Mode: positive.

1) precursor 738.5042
58.064|14 "C3H8N+"
71.083|8
95.085|29 "C7H11+"
120.965|33
123.114|8
135.119|11
140.067|4 "C5H11NNaO2+"
146.981|11 "C2H5NaO4P+"
164.007|100 "C2H8NNaO4P+"
236.150|55 "C10H22NO5+"
440.415|4
456.363|6 "C24H51NNaO5+"
474.380|27
482.380|6 "C26H53NNaO5+"
500.396|15
575.501|43
579.506|5
597.486|44
695.461|9 "C37H69NaO8P+ loss of C2H5N"
What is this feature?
Likely formula C39H74NO8P ([M+Na]+, ion C39H74NNaO8P+). Likely class: Glycerophospholipids. Confidence 0.74. Elutes at 15.3 min.

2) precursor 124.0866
42.033|100 "C2H4N+ loss of C4H6N2"
43.017|8
80.049|12 "C5H6N+ loss of CH4N2"
Which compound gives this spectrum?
Likely formula C6H9N3 ([M+H]+, ion C6H10N3+). Confidence 0.75. Elutes at 15.3 min.
Ranked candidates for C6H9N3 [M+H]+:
benzene-1,2,4-triamine, Nc1ccc(N)c(N)c1 (0.24)
N'-[(E)-3-cyanobut-2-enyl]methanimidamide, CC(C#N)=CCN=CN (0.04)
2,3,3a,7a-tetrahydro-1H-pyrazolo[4,3-b]pyridine, C1=CC2NNCC2N=C1 (0.04)
not listed (0.68)

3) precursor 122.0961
41.038|7 "C3H5+ loss of C5H7N"
42.033|11 "C2H4N+ loss of C6H8"
79.054|56 "C6H7+ loss of C2H5N"
92.050|19 "C6H6N+ loss of C2H6"
94.063|19
105.068|10
106.066|15 "C7H8N+ loss of CH4"
107.073|42 "C7H9N+•"
122.096|100 "C8H12N+ precursor"
Annotation?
Likely formula C8H11N ([M+H]+, ion C8H12N+). Likely class: Pyridines and derivatives. Confidence 0.82. Elutes at 15.4 min.
Ranked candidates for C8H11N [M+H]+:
2,4,6-Trimethylpyridine, Cc1cc(C)nc(C)c1 (0.14)
5-Ethyl-2-methylpyridine, CCc1ccc(C)nc1 (0.04)
2,3,6-trimethylpyridine, Cc1ccc(C)c(C)n1 (0.03)
not listed (0.79)

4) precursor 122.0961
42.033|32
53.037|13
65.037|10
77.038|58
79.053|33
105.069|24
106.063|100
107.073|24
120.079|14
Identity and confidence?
Composition C8H12N+; not identified further. This scan alone may not settle the call. Elutes at 15.4 min.

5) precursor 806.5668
86.095|32
95.084|11
146.981|74 "C2H5NaO4P+"
263.234|6 "C16H32NaO+"
303.225|8
319.262|9
465.241|6
565.396|10 "C31H59NaO5P+"
601.518|65
623.502|100
747.492|38 "C41H73NaO8P+ loss of C3H9N"
748.271|6
806.566|14 "C44H82NNaO8P+ precursor"
Annotation?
Best ion formula, uncertain: C44H82NNaO8P+. Likely class: Glycerophospholipids. Confidence 0.63. Elutes at 15.4 min.

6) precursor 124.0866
41.967|4
42.033|49
66.032|5
83.060|64 "C4H7N2+ loss of C2H3N"
83.094|3
124.086|100 "C6H10N3+ precursor"
What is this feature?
Composition C6H10N3+; not identified further. This scan alone may not settle the call. Confidence 0.98. Elutes at 15.4 min.

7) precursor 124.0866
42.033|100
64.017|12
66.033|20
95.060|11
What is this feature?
Best ion formula, uncertain: C6H10N3+. Elutes at 15.4 min.

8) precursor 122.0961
41.037|20
53.037|100
54.033|35 "C3H4N+ loss of C5H8"
54.048|5
66.046|56
77.038|36 "C6H5+ loss of C2H7N"
78.032|28
79.053|29
80.049|5 "C5H6N+ loss of C3H6"
92.050|23 "C6H6N+ loss of C2H6"
103.053|8
106.064|69 "C7H8N+ loss of CH4"
107.072|26 "C7H9N+•"
120.081|34
Best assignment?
Composition C8H12N+; not identified further. Likely class: Pyridines and derivatives. Confidence 1.00. Elutes at 15.5 min.

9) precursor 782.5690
59.060|12
69.069|9 "C5H9+"
81.069|8 "C6H9+"
85.101|5 "C6H13+"
86.096|53 "C5H12N+"
146.981|100 "C2H5NaO4P+"
151.808|4
162.979|5 "C4H4O5P+"
184.073|38
206.052|9
305.249|7
441.237|17 "C21H39NaO6P+"
504.343|7
577.520|44
599.501|69
600.505|9
723.497|18
782.568|22 "C42H82NNaO8P+ precursor"
Annotation?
Probably PC 34:1, C42H82NO8P, as [M+Na]+. Confidence 0.88. Elutes at 15.5 min.

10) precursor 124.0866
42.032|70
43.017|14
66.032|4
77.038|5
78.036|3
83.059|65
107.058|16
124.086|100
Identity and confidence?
Composition C6H10N3+; not identified further. This scan alone may not settle the call. Elutes at 15.5 min.

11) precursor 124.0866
42.033|100 "C2H4N+ loss of C4H6N2"
43.018|20
53.036|5
63.022|20 "C5H3+ loss of CH7N3"
108.042|8
124.086|4 "C6H10N3+ precursor"
What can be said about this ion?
Best ion formula, uncertain: C6H10N3+. Confidence 0.84. Elutes at 15.5 min.
Ranked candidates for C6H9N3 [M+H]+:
(2,5-dimethylpyrrol-1-yl)diazene, Cc1ccc(C)n1N=N (0.07)
Ampyzine, CN(C)c1cnccn1 (0.04)
not listed (0.89)

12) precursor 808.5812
146.982|15 "C2H5NaO4P+"
156.043|3
473.352|1
603.535|3 "C39H71O4+"
625.517|7
650.441|4
748.492|1
749.511|10 "C41H75NaO8P+ loss of C3H9N"
750.511|2 "C41H76NaO8P+•"
803.823|1
804.108|1
808.582|100 "C44H84NNaO8P+ precursor"
Best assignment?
Composition C44H84NNaO8P+; not identified further. Confidence 0.95. Elutes at 15.6 min.

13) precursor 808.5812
83.085|8 "C6H11+"
85.099|9
86.095|28
95.086|15 "C7H11+"
97.063|11
107.085|10 "C8H11+"
146.981|99 "C2H5NaO4P+"
504.346|9 "C26H51NO6P+"
563.964|5
603.538|33 "C42H69NO+•"
604.544|6
625.516|100
625.989|5
626.517|6
628.336|11
672.421|4
749.511|41 "C41H75NaO8P+ loss of C3H9N"
750.108|4
808.583|28 "C44H84NNaO8P+ precursor"
Best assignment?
Composition C44H84NNaO8P+; not identified further. Likely class: Glycerophospholipids. Confidence 0.95. Elutes at 15.6 min.

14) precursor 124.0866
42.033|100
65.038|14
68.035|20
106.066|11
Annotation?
Best ion formula, uncertain: C6H10N3+. Elutes at 15.6 min.

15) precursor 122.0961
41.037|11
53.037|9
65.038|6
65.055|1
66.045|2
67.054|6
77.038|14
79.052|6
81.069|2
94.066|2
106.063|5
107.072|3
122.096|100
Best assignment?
Composition C8H12N+; not identified further. This scan alone may not settle the call. Elutes at 15.6 min.

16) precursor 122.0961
41.037|49
42.033|23 "C2H4N+ loss of C6H8"
53.037|38 "C4H5+ loss of C4H7N"
66.045|24
77.038|100 "C6H5+ loss of C2H7N"
79.054|32 "C6H7+ loss of C2H5N"
80.048|27
90.032|9
91.052|25
106.064|52 "C7H8N+ loss of CH4"
Identity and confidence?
Likely formula C8H11N ([M+H]+, ion C8H12N+). Likely class: Pyridines and derivatives. This scan alone may not settle the call. Confidence 0.93. Elutes at 15.6 min.
Ranked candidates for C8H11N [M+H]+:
2,4,6-Trimethylpyridine, Cc1cc(C)nc(C)c1 (0.13)
2,3,6-trimethylpyridine, Cc1ccc(C)c(C)n1 (0.04)
not listed (0.83)

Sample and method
Sample origin: Aspergillus section Flavi
Instrument: Agilent Quadrupole Time-of-Flight LC/MS
Study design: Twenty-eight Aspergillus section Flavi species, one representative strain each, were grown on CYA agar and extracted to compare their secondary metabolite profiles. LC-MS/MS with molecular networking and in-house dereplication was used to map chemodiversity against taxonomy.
Sample: medium: Czapek yeast agar (CYA); time: 7 days; extract: isopropanol:ethyl acetate (1:3) with 1% formic acid; material: agar culture plugs
Title: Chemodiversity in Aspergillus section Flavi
